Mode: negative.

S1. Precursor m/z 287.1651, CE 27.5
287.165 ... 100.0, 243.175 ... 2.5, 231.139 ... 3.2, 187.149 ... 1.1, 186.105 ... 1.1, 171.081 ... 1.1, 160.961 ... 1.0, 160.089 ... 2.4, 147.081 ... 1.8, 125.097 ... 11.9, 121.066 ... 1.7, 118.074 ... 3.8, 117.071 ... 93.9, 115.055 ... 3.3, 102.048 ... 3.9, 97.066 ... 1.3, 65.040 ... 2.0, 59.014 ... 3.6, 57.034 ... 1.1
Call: Tentatively the lipid FA 18:6;O (C18H24O3, [M-H]-). Confidence 0.69.
Fragment ions: m/z 287.165 C18H23O3- (precursor) | m/z 125.097 C8H13O- | m/z 117.071 C9H9-

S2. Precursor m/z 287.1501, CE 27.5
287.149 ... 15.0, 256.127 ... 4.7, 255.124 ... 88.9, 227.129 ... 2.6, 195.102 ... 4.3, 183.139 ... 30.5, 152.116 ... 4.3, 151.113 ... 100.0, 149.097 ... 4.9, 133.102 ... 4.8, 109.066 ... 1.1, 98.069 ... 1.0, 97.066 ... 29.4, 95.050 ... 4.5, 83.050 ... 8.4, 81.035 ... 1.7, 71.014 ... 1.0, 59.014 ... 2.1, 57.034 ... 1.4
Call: Likely formula C14H24O6 ([M-H]-, ion C14H23O6-). Confidence 0.87.
Fragment ions: m/z 287.149 C14H23O6- (precursor) | m/z 255.124 C13H19O5- (loss of CH4O) | m/z 195.102 C11H15O3- (loss of C3H8O3) | m/z 183.139 C11H19O2- | m/z 151.113 C10H15O- | m/z 149.097 C10H13O- | m/z 133.102 C10H13- | m/z 97.066 C6H9O- | m/z 95.050 C6H7O- | m/z 83.050 C5H7O-

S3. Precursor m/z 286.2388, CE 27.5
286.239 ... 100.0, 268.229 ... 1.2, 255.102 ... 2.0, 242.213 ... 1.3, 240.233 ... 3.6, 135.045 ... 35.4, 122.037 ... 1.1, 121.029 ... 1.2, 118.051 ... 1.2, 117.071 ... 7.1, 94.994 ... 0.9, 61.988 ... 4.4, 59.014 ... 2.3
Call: The ion is C16H32NO3-.

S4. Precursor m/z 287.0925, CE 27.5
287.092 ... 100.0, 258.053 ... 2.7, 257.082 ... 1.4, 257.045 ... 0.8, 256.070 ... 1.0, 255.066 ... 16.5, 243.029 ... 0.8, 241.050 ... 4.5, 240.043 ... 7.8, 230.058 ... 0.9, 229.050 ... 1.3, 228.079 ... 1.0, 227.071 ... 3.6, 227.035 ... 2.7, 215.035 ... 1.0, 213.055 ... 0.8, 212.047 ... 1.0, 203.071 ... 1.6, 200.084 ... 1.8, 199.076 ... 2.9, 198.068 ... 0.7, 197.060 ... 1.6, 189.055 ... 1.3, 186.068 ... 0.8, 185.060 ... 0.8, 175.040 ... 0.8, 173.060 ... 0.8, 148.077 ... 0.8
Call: The ion is C16H15O5-.

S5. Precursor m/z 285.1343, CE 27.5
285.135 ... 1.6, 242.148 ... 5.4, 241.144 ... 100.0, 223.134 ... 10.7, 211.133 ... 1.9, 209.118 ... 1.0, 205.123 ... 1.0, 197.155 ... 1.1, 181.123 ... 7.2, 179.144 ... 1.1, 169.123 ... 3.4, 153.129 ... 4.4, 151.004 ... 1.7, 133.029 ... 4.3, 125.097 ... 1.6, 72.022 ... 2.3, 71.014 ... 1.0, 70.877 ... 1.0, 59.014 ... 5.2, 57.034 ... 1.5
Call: Likely formula C14H22O6 ([M-H]-, ion C14H21O6-). Confidence 0.86.
Fragment ions: m/z 285.135 C14H21O6- (precursor) | m/z 241.144 C13H21O4- (loss of CO2) | m/z 181.123 C11H17O2- | m/z 153.129 C10H17O- | m/z 133.029 C8H5O2- | m/z 59.014 C2H3O2-

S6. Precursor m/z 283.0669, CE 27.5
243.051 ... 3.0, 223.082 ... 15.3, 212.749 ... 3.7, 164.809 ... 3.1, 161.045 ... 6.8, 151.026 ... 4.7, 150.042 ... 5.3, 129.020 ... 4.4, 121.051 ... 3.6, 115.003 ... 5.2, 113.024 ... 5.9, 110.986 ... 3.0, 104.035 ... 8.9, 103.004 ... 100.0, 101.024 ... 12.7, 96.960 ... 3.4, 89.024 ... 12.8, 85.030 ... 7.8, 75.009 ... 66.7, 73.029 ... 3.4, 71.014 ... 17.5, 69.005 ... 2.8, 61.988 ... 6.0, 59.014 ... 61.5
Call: Likely formula C9H16O10 ([M-H]-, ion C9H15O10-). Confidence 0.85.
Fragment ions: m/z 129.020 C5H5O4- | m/z 115.003 C4H3O4- | m/z 113.024 C5H5O3- | m/z 103.004 C3H3O4- | m/z 101.024 C4H5O3- | m/z 89.024 C3H5O3- | m/z 85.030 C4H5O2- | m/z 75.009 C2H3O3- | m/z 71.014 C3H3O2- | m/z 59.014 C2H3O2-

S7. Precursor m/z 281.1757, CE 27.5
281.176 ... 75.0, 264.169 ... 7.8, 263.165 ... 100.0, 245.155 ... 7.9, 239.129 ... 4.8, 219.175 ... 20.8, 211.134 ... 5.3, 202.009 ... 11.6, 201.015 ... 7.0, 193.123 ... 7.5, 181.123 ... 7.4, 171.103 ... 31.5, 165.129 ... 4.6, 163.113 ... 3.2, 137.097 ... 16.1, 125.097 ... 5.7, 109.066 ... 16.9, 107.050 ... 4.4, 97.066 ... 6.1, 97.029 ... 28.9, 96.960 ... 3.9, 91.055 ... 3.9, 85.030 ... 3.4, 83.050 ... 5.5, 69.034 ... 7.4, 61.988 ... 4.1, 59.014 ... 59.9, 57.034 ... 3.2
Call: Likely formula C16H26O4 ([M-H]-, ion C16H25O4-). Confidence 0.89.
Fragment ions: m/z 281.176 C16H25O4- (precursor) | m/z 263.165 C16H23O3- (loss of H2O) | m/z 245.155 C16H21O2- (loss of 2 H2O) | m/z 239.129 C13H19O4- (loss of C3H6) | m/z 211.134 C12H19O3- (loss of C4H6O) | m/z 193.123 C12H17O2- (loss of C4H8O2) | m/z 181.123 C11H17O2- | m/z 171.103 C9H15O3- | m/z 165.129 C11H17O- | m/z 137.097 C9H13O- | m/z 125.097 C8H13O- | m/z 109.066 C7H9O- | m/z 107.050 C7H7O- | m/z 97.066 C6H9O- | m/z 97.029 C5H5O2- | m/z 83.050 C5H7O- | m/z 69.034 C4H5O- | m/z 59.014 C2H3O2-

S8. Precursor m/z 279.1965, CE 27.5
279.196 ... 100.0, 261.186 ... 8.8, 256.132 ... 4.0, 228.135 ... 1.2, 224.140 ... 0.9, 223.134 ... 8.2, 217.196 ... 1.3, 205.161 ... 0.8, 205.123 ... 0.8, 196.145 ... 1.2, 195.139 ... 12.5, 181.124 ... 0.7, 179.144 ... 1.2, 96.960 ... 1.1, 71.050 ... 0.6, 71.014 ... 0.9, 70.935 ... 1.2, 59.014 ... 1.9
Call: Probably FA 17:3;O, C17H28O3, as [M-H]-. Confidence 0.74.
Fragment ions: m/z 279.196 C17H27O3- (precursor) | m/z 223.134 C13H19O3- (loss of C4H8) | m/z 217.196 C16H25- (loss of CH2O3) | m/z 205.161 C14H21O- (loss of C3H6O2) | m/z 205.123 C13H17O2- (loss of C4H10O) | m/z 195.139 C12H19O2- (loss of C5H8O) | m/z 181.124 C11H17O2- (loss of C6H10O) | m/z 179.144 C12H19O- | m/z 71.050 C4H7O- | m/z 71.014 C3H3O2- | m/z 59.014 C2H3O2-

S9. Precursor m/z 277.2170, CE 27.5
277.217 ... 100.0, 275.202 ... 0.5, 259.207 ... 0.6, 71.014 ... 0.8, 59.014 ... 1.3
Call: Likely formula C18H30O2 ([M-H]-, ion C18H29O2-). Likely class: Fatty Acyls. Confidence 0.99.
Fragment ions: m/z 277.217 C18H29O2- (precursor) | m/z 259.207 C18H27O- (loss of H2O) | m/z 71.014 C3H3O2- | m/z 59.014 C2H3O2-

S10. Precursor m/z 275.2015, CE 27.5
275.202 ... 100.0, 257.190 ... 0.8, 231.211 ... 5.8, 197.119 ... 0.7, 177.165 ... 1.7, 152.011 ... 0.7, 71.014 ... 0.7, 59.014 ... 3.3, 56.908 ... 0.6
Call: Mass differences fit CO2 to 231.211. Small ions: 71.014 C3H3O2-, 59.014 C2H3O2-.

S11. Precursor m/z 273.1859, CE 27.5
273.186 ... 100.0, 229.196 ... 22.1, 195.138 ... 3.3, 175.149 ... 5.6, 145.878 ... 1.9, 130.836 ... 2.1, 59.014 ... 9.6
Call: The ion is C18H25O2-.

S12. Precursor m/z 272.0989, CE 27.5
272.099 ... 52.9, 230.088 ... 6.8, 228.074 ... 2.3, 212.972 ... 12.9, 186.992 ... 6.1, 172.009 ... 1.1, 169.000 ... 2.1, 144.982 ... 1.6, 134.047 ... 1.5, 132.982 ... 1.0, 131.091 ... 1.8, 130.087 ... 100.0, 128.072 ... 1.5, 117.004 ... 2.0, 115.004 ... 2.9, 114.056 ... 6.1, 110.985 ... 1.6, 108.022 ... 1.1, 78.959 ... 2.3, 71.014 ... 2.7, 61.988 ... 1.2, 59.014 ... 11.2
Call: Formula candidates: C8H18NO9- 0.65. If C8H18NO9-: fragments: 230.088 C6H16NO8-, 130.087 C6H12NO2-, 114.056 C5H8NO2-, 59.014 C2H3O2-.

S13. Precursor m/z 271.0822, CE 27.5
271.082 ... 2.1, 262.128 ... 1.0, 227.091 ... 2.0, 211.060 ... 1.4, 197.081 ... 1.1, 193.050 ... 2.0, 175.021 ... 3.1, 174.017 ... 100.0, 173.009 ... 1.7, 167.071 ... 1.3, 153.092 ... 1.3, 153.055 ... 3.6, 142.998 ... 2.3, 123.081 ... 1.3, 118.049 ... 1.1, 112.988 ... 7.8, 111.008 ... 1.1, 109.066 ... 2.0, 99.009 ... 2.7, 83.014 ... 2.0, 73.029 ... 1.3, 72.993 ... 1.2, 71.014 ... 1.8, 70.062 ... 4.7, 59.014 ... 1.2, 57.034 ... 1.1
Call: Likely formula C12H16O7 ([M-H]-, ion C12H15O7-). Confidence 0.71.
Fragment ions: m/z 271.082 C12H15O7- (precursor) | m/z 174.017 C6H6O6-• | m/z 112.988 C4HO4-

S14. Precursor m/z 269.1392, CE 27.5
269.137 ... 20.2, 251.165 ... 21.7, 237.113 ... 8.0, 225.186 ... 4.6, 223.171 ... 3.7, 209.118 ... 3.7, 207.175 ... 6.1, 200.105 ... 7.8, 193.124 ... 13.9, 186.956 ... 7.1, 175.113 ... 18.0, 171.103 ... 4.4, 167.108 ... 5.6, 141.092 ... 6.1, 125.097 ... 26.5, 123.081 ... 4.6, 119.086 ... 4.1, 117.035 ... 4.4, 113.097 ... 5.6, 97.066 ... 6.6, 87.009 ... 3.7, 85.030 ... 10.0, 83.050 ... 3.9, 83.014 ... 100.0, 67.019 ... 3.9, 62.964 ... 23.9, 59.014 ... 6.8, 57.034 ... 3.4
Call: Best ion formula, uncertain: C14H21O5-. Confidence 0.83.
Fragment ions: m/z 193.124 C12H17O2- (loss of C2H4O3) | m/z 175.113 C12H15O- (loss of C2H6O4) | m/z 171.103 C9H15O3- (loss of C5H6O2) | m/z 167.108 C10H15O2- | m/z 141.092 C8H13O2- | m/z 125.097 C8H13O- | m/z 123.081 C8H11O- | m/z 119.086 C9H11- | m/z 117.035 C8H5O- | m/z 113.097 C7H13O- | m/z 97.066 C6H9O- | m/z 85.030 C4H5O2- | m/z 83.014 C4H3O2- | m/z 59.014 C2H3O2-

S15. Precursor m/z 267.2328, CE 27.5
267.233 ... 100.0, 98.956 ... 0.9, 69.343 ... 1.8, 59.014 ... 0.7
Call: Likely formula C17H32O2 ([M-H]-, ion C17H31O2-).

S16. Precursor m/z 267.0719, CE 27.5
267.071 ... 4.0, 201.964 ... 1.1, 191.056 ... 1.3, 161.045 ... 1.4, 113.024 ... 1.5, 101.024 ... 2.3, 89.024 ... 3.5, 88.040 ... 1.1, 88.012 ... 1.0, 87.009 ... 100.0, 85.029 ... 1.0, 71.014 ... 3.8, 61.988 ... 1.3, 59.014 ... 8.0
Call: [M-H]- of C9H16O9; best candidate, uncertain: deamino-beta-neuraminic acid, O=C(O)C1(O)CC(O)C(O)C(C(O)C(O)CO)O1. Confidence 0.60.
Fragment ions: m/z 267.071 C9H15O9- (precursor) | m/z 87.009 C3H3O3- | m/z 59.014 C2H3O2-
Candidates for C9H16O9 [M-H]-, with the chance of each: deamino-beta-neuraminic acid, O=C(O)C1(O)CC(O)C(O)C(C(O)C(O)CO)O1 0.60 | siaX, O=C(O)C(=O)CC(O)C(O)C(O)C(O)C(O)CO 0.18 | other 0.22

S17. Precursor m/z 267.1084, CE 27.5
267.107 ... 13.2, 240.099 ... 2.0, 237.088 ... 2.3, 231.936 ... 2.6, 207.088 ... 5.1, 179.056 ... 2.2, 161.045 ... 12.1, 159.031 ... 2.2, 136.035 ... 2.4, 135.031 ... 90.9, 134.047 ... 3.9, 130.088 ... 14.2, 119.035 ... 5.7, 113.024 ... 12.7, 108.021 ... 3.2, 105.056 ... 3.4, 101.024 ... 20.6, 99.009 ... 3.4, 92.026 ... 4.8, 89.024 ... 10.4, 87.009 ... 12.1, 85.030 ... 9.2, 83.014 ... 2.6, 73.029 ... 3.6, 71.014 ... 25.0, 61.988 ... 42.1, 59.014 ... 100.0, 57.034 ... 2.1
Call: Best ion formula, uncertain: C10H19O8-. Confidence 0.88.
Fragment ions: m/z 267.107 C10H19O8- (precursor) | m/z 207.088 C8H15O6- (loss of C2H4O2) | m/z 161.045 C6H9O5- | m/z 135.031 C4H7O5- | m/z 119.035 C4H7O4- | m/z 113.024 C5H5O3- | m/z 101.024 C4H5O3- | m/z 89.024 C3H5O3- | m/z 87.009 C3H3O3- | m/z 85.030 C4H5O2- | m/z 71.014 C3H3O2- | m/z 59.014 C2H3O2-

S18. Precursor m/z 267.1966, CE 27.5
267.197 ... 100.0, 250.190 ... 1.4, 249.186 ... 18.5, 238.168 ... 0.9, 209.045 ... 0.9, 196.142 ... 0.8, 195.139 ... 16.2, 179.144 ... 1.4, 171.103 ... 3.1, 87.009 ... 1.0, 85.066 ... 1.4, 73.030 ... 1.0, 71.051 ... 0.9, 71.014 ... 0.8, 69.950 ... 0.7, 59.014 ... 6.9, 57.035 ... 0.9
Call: Tentatively the lipid FA 16:2;O (C16H28O3, [M-H]-). Confidence 0.62.
Fragment ions: m/z 267.197 C16H27O3- (precursor) | m/z 249.186 C16H25O2- (loss of H2O) | m/z 195.139 C12H19O2- (loss of C4H8O) | m/z 179.144 C12H19O- (loss of C4H8O2) | m/z 171.103 C9H15O3- (loss of C7H12) | m/z 87.009 C3H3O3- | m/z 85.066 C5H9O- | m/z 73.030 C3H5O2- | m/z 71.051 C4H7O- | m/z 71.014 C3H3O2- | m/z 59.014 C2H3O2- | m/z 57.035 C3H5O-

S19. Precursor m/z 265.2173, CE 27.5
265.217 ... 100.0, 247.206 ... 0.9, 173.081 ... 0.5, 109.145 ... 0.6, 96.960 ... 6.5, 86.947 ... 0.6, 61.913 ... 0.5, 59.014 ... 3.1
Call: The ion is C17H29O2-.

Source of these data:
Species named by the depositors: Broussonetia papyrifera
Acquired on: Q Exactive
Study: Reference metabolome of Broussonetia papyrifera, several tissues, redundant spectra removed
